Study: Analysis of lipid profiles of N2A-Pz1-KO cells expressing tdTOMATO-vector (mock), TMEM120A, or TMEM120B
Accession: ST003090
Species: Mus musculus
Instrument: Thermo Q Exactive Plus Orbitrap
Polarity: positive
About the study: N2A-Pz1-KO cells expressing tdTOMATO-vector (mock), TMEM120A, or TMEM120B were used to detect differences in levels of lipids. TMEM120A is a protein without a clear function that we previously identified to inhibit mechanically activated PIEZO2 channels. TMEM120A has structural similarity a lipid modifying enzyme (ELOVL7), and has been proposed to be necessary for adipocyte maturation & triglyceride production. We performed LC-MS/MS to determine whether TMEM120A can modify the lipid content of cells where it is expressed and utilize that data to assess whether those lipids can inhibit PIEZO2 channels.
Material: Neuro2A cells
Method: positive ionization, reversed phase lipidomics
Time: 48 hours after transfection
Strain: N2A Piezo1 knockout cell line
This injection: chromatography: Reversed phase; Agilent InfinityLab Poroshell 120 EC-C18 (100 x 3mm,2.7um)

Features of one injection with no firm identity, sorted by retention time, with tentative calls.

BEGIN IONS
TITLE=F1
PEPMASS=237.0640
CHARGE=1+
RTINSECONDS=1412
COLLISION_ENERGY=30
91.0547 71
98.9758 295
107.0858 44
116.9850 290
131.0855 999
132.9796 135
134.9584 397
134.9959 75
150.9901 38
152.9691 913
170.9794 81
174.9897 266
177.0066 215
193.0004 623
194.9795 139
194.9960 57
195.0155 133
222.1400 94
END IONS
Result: Fragments with one fitting formula: 91.0547 C7H7+. The spectrum may be mixed.

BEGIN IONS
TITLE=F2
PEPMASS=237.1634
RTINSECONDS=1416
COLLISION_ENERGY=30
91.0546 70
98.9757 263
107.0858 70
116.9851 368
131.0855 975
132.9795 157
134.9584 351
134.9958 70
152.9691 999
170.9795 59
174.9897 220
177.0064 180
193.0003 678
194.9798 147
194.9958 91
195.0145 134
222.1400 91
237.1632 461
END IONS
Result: Tentative composition C18H21+. This spectrum alone may not be enough to confirm it. Much of the strong signal is not assigned to this ion. The spectrum may be mixed.

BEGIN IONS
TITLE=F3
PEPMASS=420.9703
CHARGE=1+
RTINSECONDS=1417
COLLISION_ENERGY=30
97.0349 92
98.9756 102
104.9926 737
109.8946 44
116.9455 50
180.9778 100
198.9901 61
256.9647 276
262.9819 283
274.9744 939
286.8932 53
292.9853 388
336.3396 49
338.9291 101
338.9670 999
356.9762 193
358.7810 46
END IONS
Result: Reads as inorganic or metal-containing ion.

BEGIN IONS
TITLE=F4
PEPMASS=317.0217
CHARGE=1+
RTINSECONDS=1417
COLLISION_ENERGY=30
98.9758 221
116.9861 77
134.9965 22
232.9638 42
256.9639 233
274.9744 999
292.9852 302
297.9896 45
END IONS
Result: Reads as inorganic or metal-containing ion.

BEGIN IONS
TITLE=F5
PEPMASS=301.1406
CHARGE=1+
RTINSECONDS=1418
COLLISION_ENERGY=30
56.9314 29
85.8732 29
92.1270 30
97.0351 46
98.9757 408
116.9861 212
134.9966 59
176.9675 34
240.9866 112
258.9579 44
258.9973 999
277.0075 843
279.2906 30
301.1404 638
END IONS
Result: Composition C16H22NaO4+; not identified further. This ion alone may not settle the call. Much of the strong signal is not assigned to this ion.

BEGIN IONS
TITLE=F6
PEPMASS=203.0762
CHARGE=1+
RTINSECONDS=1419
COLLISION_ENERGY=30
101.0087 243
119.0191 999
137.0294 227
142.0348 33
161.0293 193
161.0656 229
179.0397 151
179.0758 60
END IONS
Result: Reads as magnesium adduct ion (MgC7H15O5+).

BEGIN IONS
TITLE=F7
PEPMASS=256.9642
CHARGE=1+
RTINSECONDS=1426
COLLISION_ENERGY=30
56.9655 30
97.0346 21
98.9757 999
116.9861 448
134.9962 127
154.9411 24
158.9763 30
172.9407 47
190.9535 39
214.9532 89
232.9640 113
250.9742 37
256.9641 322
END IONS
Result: Reads as inorganic or metal-containing ion.

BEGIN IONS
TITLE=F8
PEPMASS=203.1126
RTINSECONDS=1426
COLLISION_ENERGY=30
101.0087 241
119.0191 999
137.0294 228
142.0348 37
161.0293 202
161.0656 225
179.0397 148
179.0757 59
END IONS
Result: Reads as magnesium adduct ion (MgC8H19O4+). The spectrum may be mixed.

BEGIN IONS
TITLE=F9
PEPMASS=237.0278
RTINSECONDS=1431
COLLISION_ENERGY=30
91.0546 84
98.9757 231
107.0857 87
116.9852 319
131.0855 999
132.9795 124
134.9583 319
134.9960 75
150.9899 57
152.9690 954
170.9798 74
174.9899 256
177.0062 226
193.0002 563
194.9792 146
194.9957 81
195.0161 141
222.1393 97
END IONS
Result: Not annotated. The spectrum may be mixed.

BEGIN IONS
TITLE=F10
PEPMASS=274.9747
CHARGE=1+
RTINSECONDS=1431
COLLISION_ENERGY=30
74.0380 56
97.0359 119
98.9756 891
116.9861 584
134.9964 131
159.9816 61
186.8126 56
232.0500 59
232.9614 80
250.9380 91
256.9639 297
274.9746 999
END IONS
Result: Reads as inorganic or metal-containing ion.

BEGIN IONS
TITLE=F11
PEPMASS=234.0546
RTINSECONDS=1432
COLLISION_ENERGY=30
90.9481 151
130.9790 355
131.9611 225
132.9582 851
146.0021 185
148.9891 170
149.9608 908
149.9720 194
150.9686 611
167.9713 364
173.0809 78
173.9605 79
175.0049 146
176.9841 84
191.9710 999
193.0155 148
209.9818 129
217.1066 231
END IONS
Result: Reads as iron adduct ion (FeC8H18O4+). The spectrum may be mixed.

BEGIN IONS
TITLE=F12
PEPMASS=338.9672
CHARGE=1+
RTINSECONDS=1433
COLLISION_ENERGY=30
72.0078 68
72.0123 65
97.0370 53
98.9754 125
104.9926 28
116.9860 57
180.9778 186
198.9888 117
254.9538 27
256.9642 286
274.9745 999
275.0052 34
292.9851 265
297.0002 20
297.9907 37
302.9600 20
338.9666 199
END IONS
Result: Reads as inorganic or metal-containing ion.

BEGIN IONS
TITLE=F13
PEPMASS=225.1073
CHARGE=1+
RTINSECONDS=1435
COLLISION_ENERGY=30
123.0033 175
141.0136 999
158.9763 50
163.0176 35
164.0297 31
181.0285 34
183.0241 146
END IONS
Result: Tentative formulas, best first: C9H22O2PS+ 0.08. The spectrum may be mixed.

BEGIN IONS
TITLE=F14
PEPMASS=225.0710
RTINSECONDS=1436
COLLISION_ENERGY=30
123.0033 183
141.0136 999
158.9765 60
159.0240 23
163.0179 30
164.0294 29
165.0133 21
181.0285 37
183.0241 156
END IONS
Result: Tentative formulas, best first: C8H18O3PS+ 0.12. The spectrum may be mixed.

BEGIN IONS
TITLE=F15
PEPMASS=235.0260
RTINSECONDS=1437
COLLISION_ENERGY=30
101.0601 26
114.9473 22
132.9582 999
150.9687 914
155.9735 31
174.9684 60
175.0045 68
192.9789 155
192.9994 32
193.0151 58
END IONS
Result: Reads as inorganic or metal-containing ion.

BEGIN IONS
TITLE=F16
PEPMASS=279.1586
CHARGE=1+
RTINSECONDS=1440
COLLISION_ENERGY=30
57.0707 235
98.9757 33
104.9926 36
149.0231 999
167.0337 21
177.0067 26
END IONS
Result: Tentatively MEHP, CCCCC(CC)COC(=O)c1ccccc1C(=O)O (C16H22O4, [M+H]+).
Peaks: 149.0231: C8H5O3+ loss of C8H18O | 57.0707: C4H9+
Chance of each structure for C16H22O4 [M+H]+: MEHP, CCCCC(CC)COC(=O)c1ccccc1C(=O)O: 0.54 | Dibutyl phthalate, CCCCOC(=O)c1ccccc1C(=O)OCCCC: 0.08 | Octyl hydrogen phthalate, CCCCCCCCOC(=O)c1ccccc1C(=O)O: 0.06 | Diisobutyl phthalate, CC(C)COC(=O)c1ccccc1C(=O)OCC(C)C: 0.04 | none of these: 0.28

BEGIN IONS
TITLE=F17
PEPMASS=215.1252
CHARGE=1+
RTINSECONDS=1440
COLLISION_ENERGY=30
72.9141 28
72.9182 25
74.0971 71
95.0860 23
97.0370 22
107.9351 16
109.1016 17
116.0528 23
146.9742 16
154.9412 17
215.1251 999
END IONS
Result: No annotation.
